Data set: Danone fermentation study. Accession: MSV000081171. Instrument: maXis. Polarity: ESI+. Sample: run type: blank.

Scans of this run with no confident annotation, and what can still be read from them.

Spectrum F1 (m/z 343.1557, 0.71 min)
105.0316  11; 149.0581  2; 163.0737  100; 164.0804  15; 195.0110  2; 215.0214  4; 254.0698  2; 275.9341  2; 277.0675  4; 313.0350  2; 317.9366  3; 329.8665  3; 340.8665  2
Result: Ion formula probably C20H23O5+. This scan alone may not settle the call. Much of the strong signal is not assigned to this ion.

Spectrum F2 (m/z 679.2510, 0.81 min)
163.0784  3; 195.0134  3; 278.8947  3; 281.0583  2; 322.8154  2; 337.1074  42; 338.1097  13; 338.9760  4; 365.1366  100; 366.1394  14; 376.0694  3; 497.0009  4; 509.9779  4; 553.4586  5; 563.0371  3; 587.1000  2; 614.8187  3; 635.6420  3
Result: Ranked ion formulas (unconfirmed): C38H40NaO10+ (59% of fragment height).

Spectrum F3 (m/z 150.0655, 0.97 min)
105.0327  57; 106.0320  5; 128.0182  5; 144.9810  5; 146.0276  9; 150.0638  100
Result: Ion formula probably C7H8N3O+. This scan alone may not settle the call.

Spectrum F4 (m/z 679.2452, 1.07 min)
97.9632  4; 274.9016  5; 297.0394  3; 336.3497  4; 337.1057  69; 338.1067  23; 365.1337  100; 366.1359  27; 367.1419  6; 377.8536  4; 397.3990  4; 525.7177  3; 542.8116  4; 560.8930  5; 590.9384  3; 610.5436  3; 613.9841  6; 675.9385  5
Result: Likely formula C35H34N8O5S ([M+H]+, ion C35H35N8O5S+). This scan alone may not settle the call.
Ranked candidates for C35H34N8O5S [M+H]+: [C-]#[N+]C(=Cc1cc2c(s1)-c1ccc(N(C)CCOC(=O)NCc3ccc(COc4nc(N)nc5nc[nH]c45)cc3)cc1C2(C)C)C(=O)OC 0.19; COC(=O)C(C#N)=Cc1cc2c(s1)-c1ccc(N(C)CCOC(=O)NCc3ccc(COc4nc(N)nc5nc[nH]c45)cc3)cc1C2(C)C 0.11; other 0.70

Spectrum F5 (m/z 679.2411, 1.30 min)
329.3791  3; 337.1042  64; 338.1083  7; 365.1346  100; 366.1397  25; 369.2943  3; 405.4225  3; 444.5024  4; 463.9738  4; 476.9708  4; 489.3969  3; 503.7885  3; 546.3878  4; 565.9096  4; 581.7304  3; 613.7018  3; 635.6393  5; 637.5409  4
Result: Likely formula C35H34N8O5S ([M+H]+, ion C35H35N8O5S+). This scan alone may not settle the call.
Ranked candidates for C35H34N8O5S [M+H]+: [C-]#[N+]C(=Cc1cc2c(s1)-c1ccc(N(C)CCOC(=O)NCc3ccc(COc4nc(N)nc5nc[nH]c45)cc3)cc1C2(C)C)C(=O)OC 0.20; COC(=O)C(C#N)=Cc1cc2c(s1)-c1ccc(N(C)CCOC(=O)NCc3ccc(COc4nc(N)nc5nc[nH]c45)cc3)cc1C2(C)C 0.09; other 0.71

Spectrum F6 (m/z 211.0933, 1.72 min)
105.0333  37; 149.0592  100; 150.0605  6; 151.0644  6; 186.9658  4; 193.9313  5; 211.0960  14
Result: Ion formula probably C9H16NaO4+. This scan alone may not settle the call.

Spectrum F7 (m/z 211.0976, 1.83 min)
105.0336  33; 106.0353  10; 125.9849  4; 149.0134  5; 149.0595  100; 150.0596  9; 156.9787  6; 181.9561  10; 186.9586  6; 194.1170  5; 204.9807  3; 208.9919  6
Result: Tentatively 2-(2-Hydroxyethoxy)ethyl benzoate, O=C(OCCOCCO)c1ccccc1 (C11H14O4, [M+H]+). Class: Benzene and substituted derivatives. This scan alone may not settle the call.
Ranked candidates for C11H14O4 [M+H]+: 2-(2-Hydroxyethoxy)ethyl benzoate, O=C(OCCOCCO)c1ccccc1 0.69; other 0.31

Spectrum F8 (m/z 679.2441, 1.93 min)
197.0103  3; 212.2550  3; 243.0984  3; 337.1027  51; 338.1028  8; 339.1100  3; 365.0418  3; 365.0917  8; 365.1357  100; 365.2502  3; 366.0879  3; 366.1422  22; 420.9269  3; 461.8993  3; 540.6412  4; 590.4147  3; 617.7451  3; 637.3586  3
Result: Ion formula probably C35H35N8O5S+. This scan alone may not settle the call.
Ranked candidates for C35H34N8O5S [M+H]+: [C-]#[N+]C(=Cc1cc2c(s1)-c1ccc(N(C)CCOC(=O)NCc3ccc(COc4nc(N)nc5nc[nH]c45)cc3)cc1C2(C)C)C(=O)OC 0.19; COC(=O)C(C#N)=Cc1cc2c(s1)-c1ccc(N(C)CCOC(=O)NCc3ccc(COc4nc(N)nc5nc[nH]c45)cc3)cc1C2(C)C 0.10; other 0.71

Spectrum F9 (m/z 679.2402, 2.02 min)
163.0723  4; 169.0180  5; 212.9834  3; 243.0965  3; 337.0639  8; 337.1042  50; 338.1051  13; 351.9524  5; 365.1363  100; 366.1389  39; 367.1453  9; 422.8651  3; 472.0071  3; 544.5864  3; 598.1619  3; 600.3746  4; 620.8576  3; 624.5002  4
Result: Ion formula probably C35H35N8O5S+. This scan alone may not settle the call.
Ranked candidates for C35H34N8O5S [M+H]+: [C-]#[N+]C(=Cc1cc2c(s1)-c1ccc(N(C)CCOC(=O)NCc3ccc(COc4nc(N)nc5nc[nH]c45)cc3)cc1C2(C)C)C(=O)OC 0.14; COC(=O)C(C#N)=Cc1cc2c(s1)-c1ccc(N(C)CCOC(=O)NCc3ccc(COc4nc(N)nc5nc[nH]c45)cc3)cc1C2(C)C 0.07; other 0.79

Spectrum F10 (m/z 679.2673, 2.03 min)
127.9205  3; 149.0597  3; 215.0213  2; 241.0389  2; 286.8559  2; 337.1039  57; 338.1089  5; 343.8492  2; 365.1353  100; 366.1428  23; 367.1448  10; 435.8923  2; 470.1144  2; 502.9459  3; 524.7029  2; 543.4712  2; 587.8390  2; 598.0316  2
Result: Ranked ion formulas (unconfirmed): C27H43N4O16+ (67% of fragment height).

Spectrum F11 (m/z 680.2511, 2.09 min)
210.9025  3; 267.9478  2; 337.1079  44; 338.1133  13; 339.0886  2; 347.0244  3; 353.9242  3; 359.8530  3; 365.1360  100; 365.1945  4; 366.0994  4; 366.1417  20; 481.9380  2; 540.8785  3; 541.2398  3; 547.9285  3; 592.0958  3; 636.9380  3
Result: Ranked ion formulas (unconfirmed): C25H47NO18P+ (74% of fragment height).

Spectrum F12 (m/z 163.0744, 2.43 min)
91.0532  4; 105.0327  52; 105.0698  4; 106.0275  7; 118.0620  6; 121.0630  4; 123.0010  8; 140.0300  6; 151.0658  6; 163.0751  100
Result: Likely formula C10H10O2 ([M+H]+, ion C10H11O2+). This scan alone may not settle the call.
Ranked candidates for C10H10O2 [M+H]+: Benzoylacetone, CC(=O)CC(=O)c1ccccc1 0.26; 6-(furan-2-yl)hex-5-yn-2-one, CC(=O)CCC#Cc1ccco1 0.13; [6-(2-methoxyethenyl)cyclohexa-2,4-dien-1-ylidene]methanone, COC=CC1C=CC=CC1=C=O 0.08; Allyl benzoate, C=CCOC(=O)c1ccccc1 0.06; other 0.47

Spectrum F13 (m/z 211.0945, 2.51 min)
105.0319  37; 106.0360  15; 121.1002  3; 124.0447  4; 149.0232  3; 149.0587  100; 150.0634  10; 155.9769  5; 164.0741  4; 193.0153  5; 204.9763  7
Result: Ion formula probably C9H16NaO4+. This scan alone may not settle the call.

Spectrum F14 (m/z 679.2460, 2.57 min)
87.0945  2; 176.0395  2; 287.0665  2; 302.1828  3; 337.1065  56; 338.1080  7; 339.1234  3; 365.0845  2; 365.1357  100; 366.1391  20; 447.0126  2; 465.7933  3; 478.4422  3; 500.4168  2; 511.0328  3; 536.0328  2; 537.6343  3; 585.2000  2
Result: Unassigned.

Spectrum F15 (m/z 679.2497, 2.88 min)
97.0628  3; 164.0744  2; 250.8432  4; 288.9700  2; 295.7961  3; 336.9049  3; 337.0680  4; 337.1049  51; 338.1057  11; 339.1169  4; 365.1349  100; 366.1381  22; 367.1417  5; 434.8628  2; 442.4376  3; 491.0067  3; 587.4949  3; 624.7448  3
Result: Ion formula probably C38H40NaO10+. Another ion of the same compound would help confirm this.
